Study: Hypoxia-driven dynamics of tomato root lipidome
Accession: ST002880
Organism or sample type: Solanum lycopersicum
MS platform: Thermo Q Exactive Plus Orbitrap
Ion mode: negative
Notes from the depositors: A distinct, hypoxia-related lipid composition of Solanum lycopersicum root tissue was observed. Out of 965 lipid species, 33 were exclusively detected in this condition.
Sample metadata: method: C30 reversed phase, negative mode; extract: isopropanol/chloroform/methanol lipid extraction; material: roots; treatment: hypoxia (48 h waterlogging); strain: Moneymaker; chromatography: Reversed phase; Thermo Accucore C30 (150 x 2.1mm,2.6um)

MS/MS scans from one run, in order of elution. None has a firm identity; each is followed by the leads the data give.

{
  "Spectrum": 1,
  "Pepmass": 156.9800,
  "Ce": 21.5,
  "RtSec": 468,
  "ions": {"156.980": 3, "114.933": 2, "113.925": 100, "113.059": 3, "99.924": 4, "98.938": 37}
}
Reads as inorganic or metal-containing ion.

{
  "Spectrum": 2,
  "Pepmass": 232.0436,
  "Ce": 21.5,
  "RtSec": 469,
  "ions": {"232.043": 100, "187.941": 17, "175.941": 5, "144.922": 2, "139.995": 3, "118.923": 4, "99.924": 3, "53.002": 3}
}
Reads as inorganic or metal-containing ion.

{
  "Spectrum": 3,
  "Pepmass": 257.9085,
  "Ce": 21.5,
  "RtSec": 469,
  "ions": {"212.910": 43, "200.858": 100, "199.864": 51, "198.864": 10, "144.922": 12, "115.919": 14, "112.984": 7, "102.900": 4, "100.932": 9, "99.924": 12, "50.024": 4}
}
Reads as inorganic or metal-containing ion.

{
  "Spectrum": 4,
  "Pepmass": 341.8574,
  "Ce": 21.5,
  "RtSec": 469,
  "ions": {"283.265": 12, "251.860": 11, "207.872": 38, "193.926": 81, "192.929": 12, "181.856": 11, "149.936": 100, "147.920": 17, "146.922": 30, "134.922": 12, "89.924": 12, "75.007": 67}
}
Reads as inorganic or metal-containing ion.

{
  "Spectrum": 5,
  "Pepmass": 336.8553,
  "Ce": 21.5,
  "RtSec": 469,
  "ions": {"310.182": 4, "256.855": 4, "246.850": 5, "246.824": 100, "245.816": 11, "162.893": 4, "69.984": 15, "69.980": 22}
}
Reads as inorganic or metal-containing ion.

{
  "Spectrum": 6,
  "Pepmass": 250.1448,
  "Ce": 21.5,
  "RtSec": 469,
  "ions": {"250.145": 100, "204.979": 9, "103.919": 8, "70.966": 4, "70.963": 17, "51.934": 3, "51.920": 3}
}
Reads as inorganic or metal-containing ion. This scan alone may not settle the call.

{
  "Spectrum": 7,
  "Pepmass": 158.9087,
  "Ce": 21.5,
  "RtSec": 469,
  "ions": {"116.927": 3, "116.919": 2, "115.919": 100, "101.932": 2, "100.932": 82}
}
Reads as inorganic or metal-containing ion. The spectrum may be mixed.

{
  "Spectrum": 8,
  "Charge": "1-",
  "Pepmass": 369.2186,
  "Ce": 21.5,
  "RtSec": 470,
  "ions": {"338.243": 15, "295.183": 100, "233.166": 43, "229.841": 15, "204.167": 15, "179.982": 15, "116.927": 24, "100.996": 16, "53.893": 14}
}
Best ion formula, uncertain: C22H29N2O3-. This scan alone may not settle the call.
